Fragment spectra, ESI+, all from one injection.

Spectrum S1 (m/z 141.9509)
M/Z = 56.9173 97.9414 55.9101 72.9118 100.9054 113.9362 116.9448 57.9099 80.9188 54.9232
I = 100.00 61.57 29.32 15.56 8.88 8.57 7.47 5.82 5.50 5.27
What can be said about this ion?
Reads as inorganic or metal-containing ion. (p = 0.65). Eluted at 1008 s.

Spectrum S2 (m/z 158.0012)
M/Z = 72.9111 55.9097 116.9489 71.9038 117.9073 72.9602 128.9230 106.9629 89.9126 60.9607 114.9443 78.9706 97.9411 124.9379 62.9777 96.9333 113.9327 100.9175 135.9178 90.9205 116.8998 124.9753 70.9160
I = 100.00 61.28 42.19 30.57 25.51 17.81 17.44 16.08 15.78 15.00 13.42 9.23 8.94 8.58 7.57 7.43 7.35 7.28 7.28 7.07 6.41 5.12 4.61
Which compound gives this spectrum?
Reads as inorganic or metal-containing ion. (p = 0.80). Eluted at 1012 s.

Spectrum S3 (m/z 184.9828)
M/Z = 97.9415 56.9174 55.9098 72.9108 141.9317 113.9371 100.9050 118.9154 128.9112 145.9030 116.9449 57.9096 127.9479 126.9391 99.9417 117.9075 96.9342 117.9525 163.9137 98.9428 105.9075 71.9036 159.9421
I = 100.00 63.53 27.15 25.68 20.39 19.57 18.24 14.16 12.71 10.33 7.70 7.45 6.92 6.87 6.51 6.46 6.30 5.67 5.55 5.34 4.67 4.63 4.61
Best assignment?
Reads as inorganic or metal-containing ion. (p = 0.80). Eluted at 1012 s.

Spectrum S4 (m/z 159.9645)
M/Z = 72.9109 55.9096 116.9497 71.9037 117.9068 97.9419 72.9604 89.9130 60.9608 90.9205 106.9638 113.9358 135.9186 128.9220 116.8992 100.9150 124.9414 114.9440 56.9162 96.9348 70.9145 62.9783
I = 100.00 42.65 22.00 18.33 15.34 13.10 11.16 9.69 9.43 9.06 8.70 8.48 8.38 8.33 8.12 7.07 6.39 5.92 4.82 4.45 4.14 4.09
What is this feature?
Reads as inorganic or metal-containing ion. (p = 0.80). Eluted at 1015 s.

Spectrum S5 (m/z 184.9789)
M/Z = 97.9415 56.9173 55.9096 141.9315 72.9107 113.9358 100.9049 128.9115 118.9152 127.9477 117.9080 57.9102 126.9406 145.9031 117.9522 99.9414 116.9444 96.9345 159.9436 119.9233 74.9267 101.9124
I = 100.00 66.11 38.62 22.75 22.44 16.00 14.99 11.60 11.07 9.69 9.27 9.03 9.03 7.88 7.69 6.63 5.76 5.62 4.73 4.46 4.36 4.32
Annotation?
Reads as inorganic or metal-containing ion. (p = 0.65). Eluted at 1030 s.

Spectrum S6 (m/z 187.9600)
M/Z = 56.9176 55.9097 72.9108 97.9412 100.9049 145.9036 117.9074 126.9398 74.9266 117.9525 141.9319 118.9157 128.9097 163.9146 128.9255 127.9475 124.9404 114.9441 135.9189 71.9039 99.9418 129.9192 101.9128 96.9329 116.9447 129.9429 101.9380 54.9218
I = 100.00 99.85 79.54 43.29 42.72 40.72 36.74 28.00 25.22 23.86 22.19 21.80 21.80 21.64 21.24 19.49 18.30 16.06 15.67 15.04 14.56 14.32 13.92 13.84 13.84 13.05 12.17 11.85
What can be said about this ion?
Reads as inorganic or metal-containing ion. (p = 0.80). Eluted at 1033 s.

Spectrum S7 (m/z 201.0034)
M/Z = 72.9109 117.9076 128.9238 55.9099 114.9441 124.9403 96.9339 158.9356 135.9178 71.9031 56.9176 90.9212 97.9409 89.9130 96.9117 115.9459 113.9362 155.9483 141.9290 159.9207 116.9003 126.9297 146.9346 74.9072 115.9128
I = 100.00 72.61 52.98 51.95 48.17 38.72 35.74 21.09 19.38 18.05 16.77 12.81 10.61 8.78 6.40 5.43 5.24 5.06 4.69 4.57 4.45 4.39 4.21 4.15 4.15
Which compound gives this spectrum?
Reads as inorganic or metal-containing ion. (p = 0.80). Eluted at 1035 s.

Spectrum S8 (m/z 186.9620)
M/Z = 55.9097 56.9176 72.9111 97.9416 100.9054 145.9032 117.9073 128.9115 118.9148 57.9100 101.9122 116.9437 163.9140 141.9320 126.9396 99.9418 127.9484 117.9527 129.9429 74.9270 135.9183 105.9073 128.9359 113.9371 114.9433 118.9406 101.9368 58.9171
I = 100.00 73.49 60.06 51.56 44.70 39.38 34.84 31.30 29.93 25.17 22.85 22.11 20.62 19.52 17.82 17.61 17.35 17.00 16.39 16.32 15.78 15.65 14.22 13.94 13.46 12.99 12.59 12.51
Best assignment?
Reads as inorganic or metal-containing ion. (p = 0.80). Eluted at 1042 s.

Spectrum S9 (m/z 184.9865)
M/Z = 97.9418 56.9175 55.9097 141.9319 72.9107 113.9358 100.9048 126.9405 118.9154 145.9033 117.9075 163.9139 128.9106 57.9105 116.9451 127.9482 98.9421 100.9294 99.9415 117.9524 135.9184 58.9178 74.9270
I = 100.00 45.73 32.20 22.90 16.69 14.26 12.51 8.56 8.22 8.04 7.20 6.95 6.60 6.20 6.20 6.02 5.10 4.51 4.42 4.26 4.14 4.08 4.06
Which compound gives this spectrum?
Reads as inorganic or metal-containing ion. (p = 0.80). Eluted at 1046 s.

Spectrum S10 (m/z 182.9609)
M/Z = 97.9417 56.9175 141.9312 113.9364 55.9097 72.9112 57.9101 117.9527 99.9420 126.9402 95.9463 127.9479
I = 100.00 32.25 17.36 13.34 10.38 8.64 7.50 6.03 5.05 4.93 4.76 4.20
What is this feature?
Reads as inorganic or metal-containing ion. (p = 0.65). Eluted at 1049 s.

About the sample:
Organism: Mus musculus
Mass spectrometer: impact II
Material: brown adipose tissue
Method: reversed-phase C18, positive mode, Impact II QTOF
Project: Analysis of dietary 13C6 isotope tracing through untargeted metabolomics - Reversephasepositive part
MassIVE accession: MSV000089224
